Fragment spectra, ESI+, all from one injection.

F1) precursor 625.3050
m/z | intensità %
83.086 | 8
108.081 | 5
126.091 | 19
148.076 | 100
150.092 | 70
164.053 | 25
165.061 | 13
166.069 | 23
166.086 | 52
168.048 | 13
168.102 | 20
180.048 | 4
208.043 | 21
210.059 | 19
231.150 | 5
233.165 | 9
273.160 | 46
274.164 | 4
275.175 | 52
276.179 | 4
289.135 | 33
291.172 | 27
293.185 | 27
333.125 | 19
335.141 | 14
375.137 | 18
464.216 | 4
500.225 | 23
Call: C33H45N4O6S+; most likely C33H44N4O6S as [M+H]+. No structure assigned. Class: Tetrapyrroles and derivatives. (p = 0.76). Observed at 4.5 min.
Fragment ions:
  83.086 C6H11+
  108.081 C7H10N+
  126.091 C7H12NO+
  148.076 C9H10NO+
  150.092 C9H12NO+
  164.053 C9H10NS+
  165.061 C9H11NS+•
  166.069 C9H12NS+
  166.086 C9H12NO2+
  168.048 C8H10NOS+
  168.102 C9H14NO2+
  180.048 C9H10NOS+
  208.043 C10H10NO2S+
  210.059 C10H12NO2S+
  231.150 C14H19N2O+
  233.165 C14H21N2O+
  273.160 C16H21N2O2+
  275.175 C16H23N2O2+
  291.172 C19H21N3+•
  333.125 C20H17N2O3+
  335.141 C17H23N2O3S+
  375.137 C19H23N2O4S+
  500.225 C31H34NO3S+ (loss of C2H11N3O3)

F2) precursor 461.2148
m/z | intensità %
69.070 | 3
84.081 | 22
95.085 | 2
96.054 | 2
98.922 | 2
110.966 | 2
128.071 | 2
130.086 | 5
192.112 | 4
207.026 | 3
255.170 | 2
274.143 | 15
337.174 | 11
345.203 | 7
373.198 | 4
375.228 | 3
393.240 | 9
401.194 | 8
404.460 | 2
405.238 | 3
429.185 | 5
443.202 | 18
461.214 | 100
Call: Losses from the precursor: C2H4O2 to 401.194. Fragments with one fitting formula: 130.086 C6H12NO2+, 128.071 C6H10NO2+, 95.085 C7H11+, 84.081 C5H10N+, 69.070 C5H9+. Observed at 4.7 min.

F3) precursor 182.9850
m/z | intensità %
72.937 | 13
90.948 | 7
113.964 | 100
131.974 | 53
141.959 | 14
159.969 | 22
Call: Reads as inorganic or metal-containing ion. (p = 0.80). Observed at 4.7 min.

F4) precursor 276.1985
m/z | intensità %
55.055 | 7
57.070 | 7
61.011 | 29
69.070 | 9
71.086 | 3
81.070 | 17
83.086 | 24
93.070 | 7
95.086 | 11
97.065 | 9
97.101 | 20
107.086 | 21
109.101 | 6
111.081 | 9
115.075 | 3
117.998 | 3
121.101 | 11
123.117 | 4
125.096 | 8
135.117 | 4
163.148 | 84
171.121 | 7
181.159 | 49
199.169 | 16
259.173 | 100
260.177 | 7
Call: Losses from the precursor: NH3 to 259.173. Ranked ion formulas (unconfirmed): C14H30NO2S+, score 0.70. If right, neutral C14H29NO2S, [M+H]+. Assuming C14H30NO2S+: fragment formulas: 259.173 C14H27O2S+, 199.169 C12H23O2+, 181.159 C12H21O+, 171.121 C10H19S+, 163.148 C12H19+, 125.096 C8H13O+, 121.101 C9H13+, 111.081 C7H11O+, 109.101 C8H13+, 107.086 C8H11+, 97.101 C7H13+, 97.065 C6H9O+, 95.086 C7H11+, 93.070 C7H9+, 83.086 C6H11+, 81.070 C6H9+, 69.070 C5H9+, 61.011 C2H5S+, 57.070 C4H9+, 55.055 C4H7+. Observed at 4.8 min.

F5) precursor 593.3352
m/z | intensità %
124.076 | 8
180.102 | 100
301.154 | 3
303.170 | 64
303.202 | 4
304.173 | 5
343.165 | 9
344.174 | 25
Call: Tentatively Urobilinogen, CCC1=C(C)C(Cc2[nH]c(Cc3[nH]c(CC4NC(=O)C(C)=C4CC)c(C)c3CCC(=O)O)c(CCC(=O)O)c2C)NC1=O (C33H44N4O6, [M+H]+). (p = 0.69). Observed at 4.8 min.
Candidates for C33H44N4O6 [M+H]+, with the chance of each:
  Urobilinogen, CCC1=C(C)C(Cc2[nH]c(Cc3[nH]c(CC4NC(=O)C(C)=C4CC)c(C)c3CCC(=O)O)c(CCC(=O)O)c2C)NC1=O 0.69
  CCC1=C(C)C(Cc2[nH]c(Cc3[nH]c(CC4NC(=O)C(CC)=C4C)c(C)c3CCC(=O)O)c(CCC(=O)O)c2C)NC1=O 0.06
  other 0.25
Fragment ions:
  124.076 C7H10NO+
  180.102 C10H14NO2+
  303.170 C17H23N2O3+
  343.165 C19H23N2O4+
  344.174 C19H24N2O4+•

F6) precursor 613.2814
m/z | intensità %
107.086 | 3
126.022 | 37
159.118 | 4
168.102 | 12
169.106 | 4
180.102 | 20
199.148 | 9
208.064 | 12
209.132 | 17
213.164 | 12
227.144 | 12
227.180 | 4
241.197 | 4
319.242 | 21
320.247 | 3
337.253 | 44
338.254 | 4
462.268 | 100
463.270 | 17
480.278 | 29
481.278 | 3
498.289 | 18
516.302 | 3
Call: Composition C26H49N2O10S2+; not identified further. Class: Steroids and steroid derivatives. (p = 0.99). Observed at 4.5 min.
Fragment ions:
  126.022 C2H8NO3S+
  168.102 C9H14NO2+
  180.102 C10H14NO2+
  199.148 C15H19+
  208.064 C7H14NO4S+
  213.164 C16H21+
  227.144 C16H19O+
  227.180 C17H23+

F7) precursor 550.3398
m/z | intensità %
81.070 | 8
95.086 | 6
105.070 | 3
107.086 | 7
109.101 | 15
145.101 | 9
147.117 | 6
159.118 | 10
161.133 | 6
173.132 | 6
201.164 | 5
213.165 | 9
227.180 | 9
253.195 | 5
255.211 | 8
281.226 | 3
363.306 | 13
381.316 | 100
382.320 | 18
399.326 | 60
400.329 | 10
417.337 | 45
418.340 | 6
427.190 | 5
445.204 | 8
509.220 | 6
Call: C27H52NO8S+; most likely C27H48O8S as [M+NH4]+. No structure assigned. Observed at 4.6 min.

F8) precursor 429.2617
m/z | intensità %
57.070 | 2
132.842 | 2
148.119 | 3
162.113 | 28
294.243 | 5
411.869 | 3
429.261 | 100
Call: Tentative composition C24H38NaO5+. This scan alone may not settle the call. Observed at 4.8 min.

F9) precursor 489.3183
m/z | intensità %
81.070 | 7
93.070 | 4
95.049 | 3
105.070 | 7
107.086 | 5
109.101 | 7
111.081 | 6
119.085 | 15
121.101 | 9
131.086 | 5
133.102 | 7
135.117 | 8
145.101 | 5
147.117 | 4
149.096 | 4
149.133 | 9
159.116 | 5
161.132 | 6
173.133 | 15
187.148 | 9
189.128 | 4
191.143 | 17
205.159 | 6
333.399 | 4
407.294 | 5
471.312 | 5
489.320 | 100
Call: C27H46NaO6+; most likely C27H46O6 as [M+Na]+. No structure assigned. Another ion of the same compound would help confirm this. (p = 0.76). Observed at 4.5 min.
Fragment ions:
  81.070 C6H9+
  93.070 C7H9+
  95.049 C6H7O+
  105.070 C8H9+
  107.086 C8H11+
  109.101 C8H13+
  111.081 C7H11O+
  119.085 C9H11+
  121.101 C9H13+
  131.086 C10H11+
  133.102 C10H13+
  135.117 C10H15+
  145.101 C11H13+
  147.117 C11H15+
  149.096 C10H13O+
  149.133 C11H17+
  159.116 C12H15+
  161.132 C12H17+
  173.133 C13H17+
  187.148 C14H19+
  189.128 C13H17O+
  191.143 C13H19O+
  205.159 C14H21O+
  489.320 C27H46NaO6+ precursor

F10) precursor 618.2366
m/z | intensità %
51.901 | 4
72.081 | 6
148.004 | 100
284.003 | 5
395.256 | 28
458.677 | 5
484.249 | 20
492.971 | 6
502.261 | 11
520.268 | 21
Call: Tentatively 3-Sulfocholyltaurine, CC(CCC(=O)NCCS(=O)(=O)O)C1CCC2C3C(O)CC4CC(OS(=O)(=O)O)CCC4(C)C3CC(O)C12C or a related isomer (C26H45NO10S2, [M+Na]+). (p = 0.51). Observed at 4.6 min.
Candidates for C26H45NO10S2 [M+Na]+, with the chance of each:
  3-Sulfocholyltaurine, CC(CCC(=O)NCCS(=O)(=O)O)C1CCC2C3C(O)CC4CC(OS(=O)(=O)O)CCC4(C)C3CC(O)C12C 0.14
  CC(CCC(=O)NCCS(=O)(=O)O)C1CCC2C3C(OS(=O)(=O)O)CC4CC(O)CCC4(C)C3CC(O)C12C 0.09
  CC(CCC(=O)NCCS(=O)(=O)O)C1CCC2C3C(OS(=O)(=O)O)C(O)C4CC(O)CCC4(C)C3CCC12C 0.07
  other 0.70
Fragment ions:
  72.081 C4H10N+
  484.249 C25H40O7S+•
  502.261 C22H41NNaO10+ (loss of C4H4S2)

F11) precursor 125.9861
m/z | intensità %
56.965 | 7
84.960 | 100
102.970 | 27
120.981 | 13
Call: Reads as calcium adduct ion (CaC3H4NO2+). (p = 0.65). Observed at 4.6 min.

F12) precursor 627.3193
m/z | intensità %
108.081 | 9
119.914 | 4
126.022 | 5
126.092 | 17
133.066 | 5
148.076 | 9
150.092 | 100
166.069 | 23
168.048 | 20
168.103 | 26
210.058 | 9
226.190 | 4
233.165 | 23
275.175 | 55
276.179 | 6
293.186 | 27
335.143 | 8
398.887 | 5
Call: C33H47N4O6S+; most likely C33H46N4O6S as [M+H]+. No structure assigned. (p = 0.80). Observed at 4.6 min.
Fragment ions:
  108.081 C7H10N+
  126.022 C2H8NO3S+
  126.092 C7H12NO+
  148.076 C9H10NO+
  150.092 C9H12NO+
  166.069 C9H12NS+
  168.048 C8H10NOS+
  168.103 C9H14NO2+
  210.058 C10H12NO2S+
  233.165 C14H21N2O+
  275.175 C16H23N2O2+
  293.186 C16H25N2O3+

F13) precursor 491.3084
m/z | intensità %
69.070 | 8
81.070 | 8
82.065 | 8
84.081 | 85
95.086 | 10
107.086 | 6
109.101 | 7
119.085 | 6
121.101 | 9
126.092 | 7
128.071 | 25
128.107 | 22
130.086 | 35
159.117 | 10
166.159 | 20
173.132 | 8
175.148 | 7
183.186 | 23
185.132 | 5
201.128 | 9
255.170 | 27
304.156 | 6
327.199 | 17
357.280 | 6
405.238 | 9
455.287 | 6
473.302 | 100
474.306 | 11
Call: Tentative composition C27H43N2O6+. (p = 0.77). Observed at 4.6 min.
Fragment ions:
  69.070 C5H9+
  81.070 C6H9+
  82.065 C5H8N+
  84.081 C5H10N+
  95.086 C7H11+
  107.086 C8H11+
  109.101 C8H13+
  119.085 C9H11+
  121.101 C9H13+
  126.092 C7H12NO+
  128.071 C6H10NO2+
  128.107 C7H14NO+
  130.086 C6H12NO2+
  159.117 C12H15+
  166.159 C11H20N+
  173.132 C13H17+
  175.148 C13H19+
  183.186 C11H23N2+
  185.132 C14H17+
  201.128 C14H17O+
  255.170 C13H23N2O3+
  304.156 C17H22NO4+ (loss of C10H21NO2)
  327.199 C24H25N+•
  357.280 C24H37O2+ (loss of C3H6N2O4)
  405.238 C22H33N2O5+ (loss of C5H10O)
  473.302 C27H41N2O5+ (loss of H2O)

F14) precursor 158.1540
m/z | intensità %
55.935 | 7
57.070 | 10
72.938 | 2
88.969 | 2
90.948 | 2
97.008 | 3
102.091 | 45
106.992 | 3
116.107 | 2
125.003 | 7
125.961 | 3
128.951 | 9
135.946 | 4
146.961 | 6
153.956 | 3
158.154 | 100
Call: C9H20NO+; most likely C9H19NO as [M+H]+. No structure assigned. (p = 0.89). Observed at 4.5 min.
Candidates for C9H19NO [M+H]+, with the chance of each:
  3-methyl-N-(2-methylpropyl)butanamide, CC(C)CNC(=O)CC(C)C 0.06
  N-(2-methylpropyl)pentanamide, CCCCC(=O)NCC(C)C 0.06
  N,N-dibutylformamide, CCCCN(C=O)CCCC 0.05
  other 0.83
Fragment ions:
  57.070 C4H9+ (loss of C5H11NO)
  102.091 C5H12NO+ (loss of C4H8)
  158.154 C9H20NO+ precursor

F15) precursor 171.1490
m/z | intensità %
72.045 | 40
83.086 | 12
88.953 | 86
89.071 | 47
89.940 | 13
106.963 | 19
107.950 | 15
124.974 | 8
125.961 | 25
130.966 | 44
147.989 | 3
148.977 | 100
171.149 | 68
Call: Composition C9H19N2O+; not identified further. This scan alone may not settle the call. Much of the strong signal is not assigned to this ion. Observed at 4.8 min.

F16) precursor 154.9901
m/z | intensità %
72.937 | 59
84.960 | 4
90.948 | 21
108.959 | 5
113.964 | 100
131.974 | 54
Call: Reads as inorganic or metal-containing ion. (p = 0.80). Observed at 4.7 min.

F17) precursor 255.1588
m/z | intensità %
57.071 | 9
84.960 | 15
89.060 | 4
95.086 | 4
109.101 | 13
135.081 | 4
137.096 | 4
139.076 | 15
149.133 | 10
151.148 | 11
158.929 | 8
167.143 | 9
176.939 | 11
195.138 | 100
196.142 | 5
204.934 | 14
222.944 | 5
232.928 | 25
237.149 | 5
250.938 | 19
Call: C14H23O4+; most likely C14H22O4 as [M+H]+. No structure assigned. (p = 0.89). Observed at 4.7 min.
Fragment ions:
  57.071 C4H9+ (loss of C10H14O4)
  109.101 C8H13+ (loss of C6H10O4)
  135.081 C9H11O+ (loss of C5H12O3)
  139.076 C8H11O2+ (loss of C6H12O2)
  149.133 C11H17+ (loss of C3H6O4)
  151.148 C11H19+ (loss of C3H4O4)
  167.143 C11H19O+ (loss of C3H4O3)
  195.138 C12H19O2+ (loss of C2H4O2)
  237.149 C14H21O3+ (loss of H2O)

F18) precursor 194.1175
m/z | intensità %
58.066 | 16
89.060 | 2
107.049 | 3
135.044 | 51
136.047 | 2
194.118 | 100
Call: Tentatively (4-carboxyphenyl)methyl-trimethylazanium, C[N+](C)(C)Cc1ccc(C(=O)O)cc1 (C11H16NO2, [M]+). (p = 0.58). Observed at 4.7 min.
Candidates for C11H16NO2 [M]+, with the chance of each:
  (4-carboxyphenyl)methyl-trimethylazanium, C[N+](C)(C)Cc1ccc(C(=O)O)cc1 0.58
  (3-carboxyphenyl)methyl-trimethylazanium, C[N+](C)(C)Cc1cccc(C(=O)O)c1 0.06
  other 0.36
Fragment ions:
  58.066 C3H8N+ (loss of C8H8O2)
  107.049 C7H7O+ (loss of C4H9NO)
  135.044 C8H7O2+ (loss of C3H9N)
  194.118 C11H16NO2+ precursor

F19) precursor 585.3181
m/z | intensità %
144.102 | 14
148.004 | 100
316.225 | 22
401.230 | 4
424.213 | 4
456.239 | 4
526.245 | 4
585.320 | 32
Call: Tentative composition C27H50N2NaO8S+. (p = 0.65). Observed at 4.6 min.
Candidates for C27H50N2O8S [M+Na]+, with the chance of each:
  C[N+](C)(C)CC(CC(=O)[O-])OC(=O)CCCCCCCC=CCCCCCCCC(=O)NCCS(=O)(=O)O (in silico) 0.15
  other 0.85
Fragment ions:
  144.102 C7H14NO2+
  316.225 C18H31NNaO2+
  585.320 C27H50N2NaO8S+ precursor
